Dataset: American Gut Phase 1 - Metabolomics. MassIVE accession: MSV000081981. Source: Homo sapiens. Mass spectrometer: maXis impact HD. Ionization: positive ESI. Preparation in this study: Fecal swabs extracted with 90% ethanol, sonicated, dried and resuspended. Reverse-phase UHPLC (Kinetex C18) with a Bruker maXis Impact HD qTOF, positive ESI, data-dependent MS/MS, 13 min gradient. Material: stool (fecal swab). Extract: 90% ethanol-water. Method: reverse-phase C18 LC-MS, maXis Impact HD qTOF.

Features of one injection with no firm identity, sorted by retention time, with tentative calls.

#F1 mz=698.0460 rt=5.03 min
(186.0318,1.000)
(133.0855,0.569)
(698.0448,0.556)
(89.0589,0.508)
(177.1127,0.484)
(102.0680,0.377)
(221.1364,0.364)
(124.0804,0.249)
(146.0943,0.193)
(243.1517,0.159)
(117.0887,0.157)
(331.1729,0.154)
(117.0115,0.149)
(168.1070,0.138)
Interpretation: Fragments with one fitting formula: 133.0855 C6H13O3+, 89.0589 C4H9O2+.

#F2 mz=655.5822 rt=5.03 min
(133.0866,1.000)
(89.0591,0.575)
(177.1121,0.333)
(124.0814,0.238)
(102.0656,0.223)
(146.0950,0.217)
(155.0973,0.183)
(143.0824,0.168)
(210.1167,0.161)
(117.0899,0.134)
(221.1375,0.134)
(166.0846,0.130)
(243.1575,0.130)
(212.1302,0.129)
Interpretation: Fragments with one fitting formula: 146.0950 C10H12N+, 89.0591 C4H9O2+.

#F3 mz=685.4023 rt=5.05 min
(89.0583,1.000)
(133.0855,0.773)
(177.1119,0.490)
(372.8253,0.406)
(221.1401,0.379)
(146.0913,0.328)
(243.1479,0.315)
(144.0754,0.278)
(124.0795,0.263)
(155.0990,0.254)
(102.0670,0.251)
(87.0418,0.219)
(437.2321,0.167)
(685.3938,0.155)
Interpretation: Fragments with one fitting formula: 146.0913 C5H12N3O2+, 144.0754 C5H10N3O2+, 133.0855 C6H13O3+, 89.0583 C4H9O2+.

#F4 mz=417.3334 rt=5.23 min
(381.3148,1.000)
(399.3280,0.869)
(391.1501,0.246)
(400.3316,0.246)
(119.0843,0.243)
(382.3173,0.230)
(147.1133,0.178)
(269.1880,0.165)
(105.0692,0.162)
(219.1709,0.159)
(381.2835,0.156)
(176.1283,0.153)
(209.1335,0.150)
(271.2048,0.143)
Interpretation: Best ion formula, uncertain: C27H45O3+. This scan alone may not settle the call.

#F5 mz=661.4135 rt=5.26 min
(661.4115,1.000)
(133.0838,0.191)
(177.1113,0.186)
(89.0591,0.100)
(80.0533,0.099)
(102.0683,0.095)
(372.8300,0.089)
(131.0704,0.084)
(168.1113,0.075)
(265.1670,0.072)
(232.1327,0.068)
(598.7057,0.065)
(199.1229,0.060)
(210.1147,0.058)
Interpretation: Fragments with one fitting formula: 131.0704 C6H11O3+, 89.0591 C4H9O2+.

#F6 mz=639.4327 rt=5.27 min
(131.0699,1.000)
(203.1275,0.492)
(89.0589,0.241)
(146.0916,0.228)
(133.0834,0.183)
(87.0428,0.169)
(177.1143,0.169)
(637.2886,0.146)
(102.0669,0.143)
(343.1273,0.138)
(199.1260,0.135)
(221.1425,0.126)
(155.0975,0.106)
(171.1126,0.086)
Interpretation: Fragments with one fitting formula: 131.0699 C6H11O3+, 89.0589 C4H9O2+, 87.0428 C4H7O2+.

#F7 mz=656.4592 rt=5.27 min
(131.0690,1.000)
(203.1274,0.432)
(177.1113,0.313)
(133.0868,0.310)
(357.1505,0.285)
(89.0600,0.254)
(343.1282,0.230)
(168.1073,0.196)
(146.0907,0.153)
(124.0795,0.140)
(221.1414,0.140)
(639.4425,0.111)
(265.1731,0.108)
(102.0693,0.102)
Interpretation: Fragments with one fitting formula: 146.0907 C5H12N3O2+, 89.0600 C4H9O2+.

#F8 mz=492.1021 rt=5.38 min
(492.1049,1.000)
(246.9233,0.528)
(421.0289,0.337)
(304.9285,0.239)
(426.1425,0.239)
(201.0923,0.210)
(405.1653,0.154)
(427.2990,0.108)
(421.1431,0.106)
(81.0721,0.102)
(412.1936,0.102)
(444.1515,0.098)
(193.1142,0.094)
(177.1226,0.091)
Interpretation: No annotation.

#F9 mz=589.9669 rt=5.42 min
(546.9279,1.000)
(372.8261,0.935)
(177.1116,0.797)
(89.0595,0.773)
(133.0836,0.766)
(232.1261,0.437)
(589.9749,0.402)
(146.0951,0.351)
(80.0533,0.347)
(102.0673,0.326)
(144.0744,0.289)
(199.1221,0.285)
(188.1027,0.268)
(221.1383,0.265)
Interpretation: Fragments with one fitting formula: 146.0951 C10H12N+, 89.0595 C4H9O2+.

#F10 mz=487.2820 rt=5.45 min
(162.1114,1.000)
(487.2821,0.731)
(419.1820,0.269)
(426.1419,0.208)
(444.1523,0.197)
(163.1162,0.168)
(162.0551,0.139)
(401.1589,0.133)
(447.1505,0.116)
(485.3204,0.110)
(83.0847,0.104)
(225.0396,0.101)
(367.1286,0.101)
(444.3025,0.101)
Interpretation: Fragments with one fitting formula: 83.0847 C6H11+.

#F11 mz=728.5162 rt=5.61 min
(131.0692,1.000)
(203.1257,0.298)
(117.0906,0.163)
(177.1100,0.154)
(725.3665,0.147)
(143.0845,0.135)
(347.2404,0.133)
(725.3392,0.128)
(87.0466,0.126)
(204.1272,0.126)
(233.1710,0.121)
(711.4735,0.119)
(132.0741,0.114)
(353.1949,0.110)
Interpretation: Best ion formula, uncertain: C36H74NO13+. This spectrum alone may not be enough to confirm it.
Possible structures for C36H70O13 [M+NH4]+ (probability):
CCCCCCCCCC(=O)OCCOCCOCCOCCOCCOCCOCCOCCOCCOCCOC(=O)CCCCC, p=0.09
CCCCC(CC)C(=O)OCCOCCOCCOCCOCCOCCOCCOCCOCCOCCOC(=O)C(CC)CCCC, p=0.06
CCCCCCCC(=O)OCCOCCOCCOCCOCCOCCOCCOCCOCCOCCOC(=O)C(CC)CCCC, p=0.03
not listed, p=0.82

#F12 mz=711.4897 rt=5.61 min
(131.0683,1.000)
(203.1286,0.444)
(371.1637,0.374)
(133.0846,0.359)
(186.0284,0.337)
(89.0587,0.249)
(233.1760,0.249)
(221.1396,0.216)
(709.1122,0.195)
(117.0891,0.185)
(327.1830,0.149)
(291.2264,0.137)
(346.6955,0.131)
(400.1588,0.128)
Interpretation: Fragments with one fitting formula: 89.0587 C4H9O2+.

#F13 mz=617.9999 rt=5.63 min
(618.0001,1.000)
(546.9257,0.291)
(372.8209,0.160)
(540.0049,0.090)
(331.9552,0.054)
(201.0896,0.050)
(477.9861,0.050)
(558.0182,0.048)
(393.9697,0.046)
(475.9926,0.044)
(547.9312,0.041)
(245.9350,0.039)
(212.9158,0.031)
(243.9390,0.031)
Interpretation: Likely inorganic or metal-containing ion.

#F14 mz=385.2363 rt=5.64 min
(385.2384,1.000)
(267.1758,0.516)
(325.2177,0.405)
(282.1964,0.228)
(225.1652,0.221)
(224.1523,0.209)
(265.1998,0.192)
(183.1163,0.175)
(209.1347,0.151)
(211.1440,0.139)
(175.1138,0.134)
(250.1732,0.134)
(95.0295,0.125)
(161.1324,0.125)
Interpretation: Fragments with one fitting formula: 161.1324 C12H17+.

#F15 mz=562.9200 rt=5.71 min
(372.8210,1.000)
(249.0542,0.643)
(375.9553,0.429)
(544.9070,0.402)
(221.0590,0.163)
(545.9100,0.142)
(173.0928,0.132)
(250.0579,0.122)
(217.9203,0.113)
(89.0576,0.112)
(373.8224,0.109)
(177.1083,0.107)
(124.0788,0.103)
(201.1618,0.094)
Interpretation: Neutral losses: H2O to 544.9070.

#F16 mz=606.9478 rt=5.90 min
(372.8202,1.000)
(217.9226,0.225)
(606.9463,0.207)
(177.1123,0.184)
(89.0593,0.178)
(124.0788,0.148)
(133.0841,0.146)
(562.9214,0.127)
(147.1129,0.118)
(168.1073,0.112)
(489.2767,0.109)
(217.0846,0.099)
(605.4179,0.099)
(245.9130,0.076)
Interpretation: Fragments with one fitting formula: 89.0593 C4H9O2+.

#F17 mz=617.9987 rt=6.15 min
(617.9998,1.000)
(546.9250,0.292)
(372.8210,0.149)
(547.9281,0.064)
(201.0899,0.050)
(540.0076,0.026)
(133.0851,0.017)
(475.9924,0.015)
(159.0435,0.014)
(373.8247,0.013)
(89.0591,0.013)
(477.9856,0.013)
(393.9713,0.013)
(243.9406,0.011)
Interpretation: Likely inorganic or metal-containing ion.

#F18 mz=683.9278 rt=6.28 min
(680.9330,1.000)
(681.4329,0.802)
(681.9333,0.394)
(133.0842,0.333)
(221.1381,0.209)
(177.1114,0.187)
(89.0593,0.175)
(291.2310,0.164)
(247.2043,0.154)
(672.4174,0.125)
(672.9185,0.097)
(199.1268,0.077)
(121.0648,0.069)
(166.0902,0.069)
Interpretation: Fragments with one fitting formula: 121.0648 C8H9O+, 89.0593 C4H9O2+.

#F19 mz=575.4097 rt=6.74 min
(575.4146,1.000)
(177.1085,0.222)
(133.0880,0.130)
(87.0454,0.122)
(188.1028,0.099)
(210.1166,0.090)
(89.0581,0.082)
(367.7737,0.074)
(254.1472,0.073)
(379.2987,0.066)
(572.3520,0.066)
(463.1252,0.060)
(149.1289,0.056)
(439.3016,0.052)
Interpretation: No annotation.

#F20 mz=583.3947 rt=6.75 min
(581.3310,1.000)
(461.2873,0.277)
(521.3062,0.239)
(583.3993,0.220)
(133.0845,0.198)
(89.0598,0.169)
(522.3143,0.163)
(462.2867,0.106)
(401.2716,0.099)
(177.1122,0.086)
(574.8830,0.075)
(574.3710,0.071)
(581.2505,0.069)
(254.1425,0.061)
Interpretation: Fragments with one fitting formula: 89.0598 C4H9O2+.

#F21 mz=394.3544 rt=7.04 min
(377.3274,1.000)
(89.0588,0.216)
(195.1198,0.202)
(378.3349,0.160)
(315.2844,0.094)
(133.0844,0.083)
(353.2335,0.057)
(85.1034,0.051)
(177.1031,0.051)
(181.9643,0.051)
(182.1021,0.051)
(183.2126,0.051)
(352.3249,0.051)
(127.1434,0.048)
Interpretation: Neutral losses: NH3 to 377.3274. The ion is C21H48NO5+. This scan alone may not settle the call.

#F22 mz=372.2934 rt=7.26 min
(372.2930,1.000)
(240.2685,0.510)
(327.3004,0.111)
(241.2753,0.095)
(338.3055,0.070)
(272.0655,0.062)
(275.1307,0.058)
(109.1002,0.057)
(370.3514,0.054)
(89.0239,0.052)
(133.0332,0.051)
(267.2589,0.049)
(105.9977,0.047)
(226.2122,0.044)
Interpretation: Neutral losses: H2S to 338.3055. Fragments with one fitting formula: 109.1002 C8H13+. Tentative formulas, best first: C21H42NO2S+, score 0.55. If right, neutral C21H41NO2S, [M+H]+.

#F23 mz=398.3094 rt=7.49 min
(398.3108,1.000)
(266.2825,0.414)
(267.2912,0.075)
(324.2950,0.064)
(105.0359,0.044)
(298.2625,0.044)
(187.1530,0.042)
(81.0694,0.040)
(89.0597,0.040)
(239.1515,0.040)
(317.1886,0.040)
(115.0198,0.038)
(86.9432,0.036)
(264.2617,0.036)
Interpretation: Fragments with one fitting formula: 89.0597 C4H9O2+, 81.0694 C6H9+.

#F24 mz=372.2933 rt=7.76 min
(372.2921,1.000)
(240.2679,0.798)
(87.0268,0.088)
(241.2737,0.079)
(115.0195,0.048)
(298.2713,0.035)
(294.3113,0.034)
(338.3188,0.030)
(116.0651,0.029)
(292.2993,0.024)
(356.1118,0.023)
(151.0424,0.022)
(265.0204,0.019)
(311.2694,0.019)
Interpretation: Tentative formulas, best first: C21H42NO2S+, score 0.67. If right, neutral C21H41NO2S, [M+H]+.

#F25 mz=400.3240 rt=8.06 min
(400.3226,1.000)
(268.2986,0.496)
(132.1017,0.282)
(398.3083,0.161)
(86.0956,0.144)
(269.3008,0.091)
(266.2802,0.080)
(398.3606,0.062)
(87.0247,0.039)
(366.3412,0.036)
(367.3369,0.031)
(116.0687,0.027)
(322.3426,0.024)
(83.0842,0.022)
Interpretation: Peaks explained: 268.2986 C18H38N+, 132.1017 C6H14NO2+, 86.0956 C5H12N+, 83.0842 C6H11+. Tentatively 4-methylsulfanyl-2-[[(Z)-octadec-9-enyl]amino]butanoic acid, CCCCCCCCC=CCCCCCCCCNC(CCSC)C(=O)O or a related isomer (C23H45NO2S, [M+H]+).
Possible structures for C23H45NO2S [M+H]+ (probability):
4-methylsulfanyl-2-[[(Z)-octadec-9-enyl]amino]butanoic acid, CCCCCCCCC=CCCCCCCCCNC(CCSC)C(=O)O, p=0.31
not listed, p=0.69

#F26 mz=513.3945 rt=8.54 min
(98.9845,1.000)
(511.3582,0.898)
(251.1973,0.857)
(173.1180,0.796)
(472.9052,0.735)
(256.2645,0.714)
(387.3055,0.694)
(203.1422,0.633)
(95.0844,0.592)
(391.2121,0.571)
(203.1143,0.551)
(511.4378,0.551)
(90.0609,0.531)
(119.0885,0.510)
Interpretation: Best ion formula, uncertain: C33H53O4+.

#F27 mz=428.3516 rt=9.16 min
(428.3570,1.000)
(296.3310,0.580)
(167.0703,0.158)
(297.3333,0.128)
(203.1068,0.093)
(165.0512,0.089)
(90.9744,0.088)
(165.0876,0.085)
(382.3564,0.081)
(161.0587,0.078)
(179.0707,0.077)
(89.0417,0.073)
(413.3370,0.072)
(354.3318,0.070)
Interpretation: Fragments with one fitting formula: 167.0703 C9H11O3+. Tentative formulas, best first: C28H46NO2+, score 0.30.

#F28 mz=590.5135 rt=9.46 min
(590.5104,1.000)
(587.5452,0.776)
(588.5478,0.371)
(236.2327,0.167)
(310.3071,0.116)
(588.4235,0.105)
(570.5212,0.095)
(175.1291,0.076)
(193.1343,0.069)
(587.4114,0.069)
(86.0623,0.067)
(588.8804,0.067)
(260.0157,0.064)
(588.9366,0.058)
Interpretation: The ion is C35H69NNaO4+. Another ion of the same compound would help confirm this.

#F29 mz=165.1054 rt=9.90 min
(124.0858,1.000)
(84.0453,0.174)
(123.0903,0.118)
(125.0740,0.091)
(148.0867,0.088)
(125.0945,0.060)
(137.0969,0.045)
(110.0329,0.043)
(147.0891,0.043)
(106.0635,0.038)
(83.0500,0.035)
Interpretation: Unassigned.

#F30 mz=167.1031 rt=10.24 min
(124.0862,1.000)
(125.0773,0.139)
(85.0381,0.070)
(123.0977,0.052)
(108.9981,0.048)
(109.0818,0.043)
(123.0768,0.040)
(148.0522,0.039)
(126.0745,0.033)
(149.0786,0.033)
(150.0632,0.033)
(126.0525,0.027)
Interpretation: No annotation.
